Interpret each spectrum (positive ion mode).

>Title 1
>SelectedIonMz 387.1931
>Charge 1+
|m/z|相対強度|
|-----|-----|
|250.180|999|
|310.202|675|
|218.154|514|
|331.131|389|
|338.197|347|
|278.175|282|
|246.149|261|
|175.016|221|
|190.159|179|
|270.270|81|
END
Ion formula probably C21H27N2O5+. This scan alone may not settle the call. Estimated probability 0.66. Observed at 9.5 min.
Annotated peaks: 190.159 C13H20N+ (loss of C8H7NO5) | 218.154 C14H20NO+ (loss of C7H7NO4) | 246.149 C15H20NO2+ (loss of C6H7NO3) | 250.180 C15H24NO2+ (loss of C6H3NO3) | 278.175 C16H24NO3+ (loss of C5H3NO2)

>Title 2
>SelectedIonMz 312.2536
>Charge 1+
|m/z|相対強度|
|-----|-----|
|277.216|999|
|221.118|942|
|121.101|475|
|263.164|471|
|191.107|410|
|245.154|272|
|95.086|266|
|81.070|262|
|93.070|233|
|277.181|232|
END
Ion C18H34NO3+, likely [M+NH4]+ of C18H30O3; structure open. Estimated probability 0.85. Observed at 9.7 min.
Annotated peaks: 81.070 C6H9+ | 93.070 C7H9+ | 95.086 C7H11+ | 121.101 C9H13+ (loss of C9H21NO3) | 277.216 C18H29O2+ (loss of H2O + NH3)

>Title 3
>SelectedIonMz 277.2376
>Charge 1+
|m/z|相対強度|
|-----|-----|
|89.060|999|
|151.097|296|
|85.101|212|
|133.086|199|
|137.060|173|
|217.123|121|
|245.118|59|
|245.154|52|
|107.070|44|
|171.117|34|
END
Likely 2-[2-(2-nonoxyethoxy)ethoxy]ethanol, CCCCCCCCCOCCOCCOCCO (C15H32O4, [M+H]+). Class: Organooxygen compounds. Estimated probability 0.70. Observed at 9.9 min.
Possible structures for C15H32O4 [M+H]+ (probability): 2-[2-(2-nonoxyethoxy)ethoxy]ethanol, CCCCCCCCCOCCOCCOCCO: 0.70 | 2-[2-[2-(2-methyloctoxy)ethoxy]ethoxy]ethanol, CCCCCCC(C)COCCOCCOCCO: 0.03 | not listed: 0.27
Annotated peaks: 85.101 C6H13+ (*CCCCCC) | 107.070 C4H11O3+ (*OCCOCCO) | 151.097 C6H15O4+ (*OCCOCCOCCO)

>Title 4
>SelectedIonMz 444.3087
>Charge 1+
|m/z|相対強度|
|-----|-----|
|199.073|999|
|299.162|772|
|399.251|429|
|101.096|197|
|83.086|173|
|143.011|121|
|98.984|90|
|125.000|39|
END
Ion C20H47NO7P+, likely [M+NH4]+ of C20H43O7P; structure open. Estimated probability 0.85. Observed at 10.3 min.
Possible structures for C20H43O7P [M+NH4]+ (probability): CCCCCCOCCOP(=O)(OCCOCCCC)OCCOCCCC (in silico): 0.10 | not listed: 0.90
Annotated peaks: 83.086 C6H11+ | 98.984 H4O4P+ | 101.096 C6H13O+ | 143.011 C2H8O5P+ | 199.073 C6H16O5P+ | 299.162 C12H28O6P+ (loss of C8H19NO) | 399.251 C18H40O7P+ (loss of C2H7N)

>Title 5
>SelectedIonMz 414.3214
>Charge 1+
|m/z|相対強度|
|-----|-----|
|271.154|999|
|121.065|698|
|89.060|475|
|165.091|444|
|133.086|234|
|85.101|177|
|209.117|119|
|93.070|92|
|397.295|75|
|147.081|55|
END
Ion C23H44NO5+, likely [M+NH4]+ of C23H40O5; structure open. Estimated probability 1.00. Observed at 10.6 min.
Possible structures for C23H40O5 [M+NH4]+ (probability): CCCCCCC(C)(C)c1ccc(OCCOCCOCCOCCO)cc1: 0.30 | not listed: 0.70
Annotated peaks: 85.101 C6H13+ | 93.070 C7H9+ | 121.065 C8H9O+ | 147.081 C10H11O+ | 165.091 C10H13O2+ | 209.117 C12H17O3+ | 271.154 C14H23O5+ (loss of C9H21N) | 397.295 C23H41O5+ (loss of NH3)

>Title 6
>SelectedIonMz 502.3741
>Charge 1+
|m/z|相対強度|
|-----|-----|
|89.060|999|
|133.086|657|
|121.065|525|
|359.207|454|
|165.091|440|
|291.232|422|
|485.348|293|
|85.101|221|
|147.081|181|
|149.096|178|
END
[M+NH4]+ of C27H48O7; a weak lead is CCCCCCCCCc1ccc(OCCOCCOCCOCCOCCOCCO)cc1 or something close to it. Estimated probability 0.51. Observed at 10.6 min.
Annotated peaks: 85.101 C6H13+ | 121.065 C8H9O+ | 147.081 C10H11O+ | 149.096 C10H13O+ | 165.091 C10H13O2+ | 359.207 C18H31O7+ (loss of C9H21N) | 485.348 C27H49O7+ (loss of NH3)

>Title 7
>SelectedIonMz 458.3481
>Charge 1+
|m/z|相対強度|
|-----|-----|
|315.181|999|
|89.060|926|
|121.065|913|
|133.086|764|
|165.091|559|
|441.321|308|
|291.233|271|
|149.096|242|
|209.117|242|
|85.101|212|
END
[M+NH4]+ of C25H44O6; a weak lead is CCCCCCCCCc1ccc(OCCOCCOCCOCCOCCO)cc1 or something close to it. Class: Benzene and substituted derivatives. Estimated probability 0.51. Observed at 10.6 min.
Possible structures for C25H44O6 [M+NH4]+ (probability): CCCCCCC(C)(C)c1ccc(OCCOCCOCCOCCOCCO)cc1: 0.28 | CCCCCCCCCc1ccc(OCCOCCOCCOCCOCCO)cc1: 0.14 | not listed: 0.58
Annotated peaks: 85.101 C6H13+ | 121.065 C8H9O+ | 149.096 C10H13O+ | 165.091 C10H13O2+ | 209.117 C12H17O3+ | 315.181 C16H27O6+ (loss of C9H21N) | 441.321 C25H45O6+ (loss of NH3)

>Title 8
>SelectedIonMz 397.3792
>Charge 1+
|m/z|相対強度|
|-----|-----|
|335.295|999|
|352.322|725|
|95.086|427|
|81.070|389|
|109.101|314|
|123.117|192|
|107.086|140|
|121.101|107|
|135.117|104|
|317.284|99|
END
Mass differences fit C2H7N to 352.322. Fragments with one fitting formula: 135.117 C10H15+, 123.117 C9H15+, 121.101 C9H13+, 109.101 C8H13+, 107.086 C8H11+, 95.086 C7H11+, 81.070 C6H9+. Tentative formulas, best first: C24H49N2O2+ (score 0.23, explains 74%). Observed at 10.9 min.

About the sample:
Source given for the study: Ocean Environmental Samples
Acquired on: Q Exactive
Setting: ocean, CCE P2107 cruise
Method: Q Exactive
Study: 220420 CCEP2107JA EnvMetabOrbi
